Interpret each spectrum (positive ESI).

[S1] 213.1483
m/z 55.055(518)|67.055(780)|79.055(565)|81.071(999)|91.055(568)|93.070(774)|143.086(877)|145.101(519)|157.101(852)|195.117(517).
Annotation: Fragments with one fitting formula: 93.070 C7H9+, 79.055 C6H7+. CE 27.5.

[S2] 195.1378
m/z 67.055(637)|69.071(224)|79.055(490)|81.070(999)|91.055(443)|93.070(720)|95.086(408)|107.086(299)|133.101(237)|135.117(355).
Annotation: Losses from the precursor: C2H4O2 to 135.117. Fragments with one fitting formula: 135.117 C10H15+, 133.101 C10H13+, 107.086 C8H11+, 95.086 C7H11+, 93.070 C7H9+, 91.055 C7H7+, 81.070 C6H9+, 79.055 C6H7+. CE 27.5.

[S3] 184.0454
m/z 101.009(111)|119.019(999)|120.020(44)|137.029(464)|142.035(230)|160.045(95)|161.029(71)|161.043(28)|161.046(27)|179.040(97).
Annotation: Probably not a sample metabolite as such: magnesium adduct ion, MgC6H10NO4+. CE 27.5.

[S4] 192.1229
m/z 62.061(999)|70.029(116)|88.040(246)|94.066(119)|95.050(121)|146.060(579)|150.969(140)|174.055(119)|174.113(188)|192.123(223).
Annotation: Losses from the precursor: H2O to 174.113. Fragments with one fitting formula: 174.113 C8H16NO3+, 88.040 C3H6NO2+. CE 27.5.

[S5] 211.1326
m/z 67.055(561) (C5H7+)|79.055(445) (C6H7+)|81.070(999) (C6H9+)|91.055(747) (C7H7+)|93.070(357) (C7H9+)|95.086(339) (C7H11+)|105.070(626) (C8H9+)|119.086(546) (C9H11+ (loss of C3H8O3))|133.101(426) (C10H13+ (loss of C2H6O3))|147.117(786) (C11H15+ (loss of CH2O2 + H2O)).
Annotation: Tentatively the lipid FA 12:2;O2 (C12H20O4, [M+H-H2O]+). CE 27.5.

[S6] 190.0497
m/z 116.050(31)|162.055(999) (C9H8NO2+ (loss of CO))|163.059(22)|190.050(323) (C10H8NO3+ precursor).
Annotation: [M+H]+ of C10H7NO3; best candidate, uncertain: Kynurenic acid, O=C(O)c1cc(=O)c2ccccc2[nH]1. CE 27.5.
Possible structures for C10H7NO3 [M+H]+ (probability): 65% Kynurenic acid, O=C(O)c1cc(=O)c2ccccc2[nH]1 | 5% 8-hydroxy-2-quinolinecarboxylic acid, O=C(O)c1ccc2cccc(O)c2n1 | 30% something else

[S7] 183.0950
m/z 55.055(416) (C4H7+)|58.996(566) (C2H3S+)|86.006(999) (C3H4NS+ (loss of C6H11N))|89.042(373) (C4H9S+ (loss of C5H6N2))|95.050(400)|105.034(259)|129.073(441) (C7H13S+ (loss of C2H2N2))|156.084(887) (C8H14NS+ (loss of HCN))|168.093(326)|183.095(408) (C9H15N2S+ precursor).
Annotation: Likely formula C9H14N2S ([M+H]+, ion C9H15N2S+). CE 27.5.

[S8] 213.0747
m/z 56.966(229)|70.066(999) (C4H8N+)|98.976(382)|116.071(110) (C5H10NO2+ (loss of CH4KN3))|116.986(307) (C4H2KN2+ (loss of C2H12N2O2))|134.997(224) (C4H4KN2O+ (loss of C2H10N2O))|172.028(57)|190.039(87)|196.047(62)|208.049(79).
Annotation: Tentative composition C6H14KN4O2+. This spectrum alone may not be enough to confirm it. CE 27.5.
Possible structures for C6H14N4O2 [M+K]+ (probability): 17% Arginine, NC(N)=NCCCC(N)C(=O)O | 83% something else

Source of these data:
Study organism: Passiflora edulis
MS platform: Q Exactive
Data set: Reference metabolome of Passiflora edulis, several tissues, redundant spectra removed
